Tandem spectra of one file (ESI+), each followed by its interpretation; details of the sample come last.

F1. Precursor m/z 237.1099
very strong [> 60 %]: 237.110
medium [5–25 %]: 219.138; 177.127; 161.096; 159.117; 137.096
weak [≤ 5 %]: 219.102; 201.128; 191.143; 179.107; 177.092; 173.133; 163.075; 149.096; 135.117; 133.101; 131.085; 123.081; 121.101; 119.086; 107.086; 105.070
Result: Fragments with one fitting formula: 135.117 C10H15+, 123.081 C8H11O+, 121.101 C9H13+, 107.086 C8H11+. Retention 5.9 min.

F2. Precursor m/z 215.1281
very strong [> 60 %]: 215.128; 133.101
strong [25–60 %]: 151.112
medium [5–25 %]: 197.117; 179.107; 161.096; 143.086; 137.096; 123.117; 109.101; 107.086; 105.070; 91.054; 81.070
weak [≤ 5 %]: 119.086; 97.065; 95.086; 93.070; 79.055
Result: A weak lead: FA 11:2;O2, C11H18O4, [M+H]+. Confidence 0.61. Retention 5.8 min.
Assigned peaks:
- 215.128: C11H19O4+ (precursor)
- 197.117: C11H17O3+
- 179.107: C11H15O2+
- 161.096: C11H13O+
- 151.112: C10H15O+
- 143.086: C11H11+
- 137.096: C9H13O+
- 133.101: C10H13+
- 123.117: C9H15+
- 119.086: C9H11+
- 109.101: C8H13+
- 107.086: C8H11+
- 105.070: C8H9+
- 97.065: C6H9O+
- 95.086: C7H11+
- 93.070: C7H9+
- 91.054: C7H7+
- 81.070: C6H9+
- 79.055: C6H7+

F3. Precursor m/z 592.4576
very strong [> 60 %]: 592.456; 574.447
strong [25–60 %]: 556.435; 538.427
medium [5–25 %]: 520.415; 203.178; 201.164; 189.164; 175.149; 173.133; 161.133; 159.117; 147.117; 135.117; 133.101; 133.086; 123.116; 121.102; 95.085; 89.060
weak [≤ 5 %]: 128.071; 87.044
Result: Ion C35H62NO6+, likely [M+H]+ of C35H61NO6; structure open. Confidence 0.72. Retention 6.0 min.
Assigned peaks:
- 592.456: C35H62NO6+ (precursor)
- 574.447: C35H60NO5+
- 556.435: C35H58NO4+
- 538.427: C35H56NO3+
- 520.415: C35H54NO2+
- 201.164: C15H21+
- 189.164: C14H21+
- 175.149: C13H19+
- 173.133: C13H17+
- 161.133: C12H17+
- 159.117: C12H15+
- 147.117: C11H15+
- 135.117: C10H15+
- 133.101: C10H13+
- 128.071: C6H10NO2+
- 121.102: C9H13+
- 95.085: C7H11+
- 87.044: C4H7O2+

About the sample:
Source given for the study: Ocean Environmental Samples
Acquired on: Q Exactive
Run details: method: Q Exactive
Project: 220420 EcoHABMBARI0421 EnvMetabOrbi
Tags: Ocean
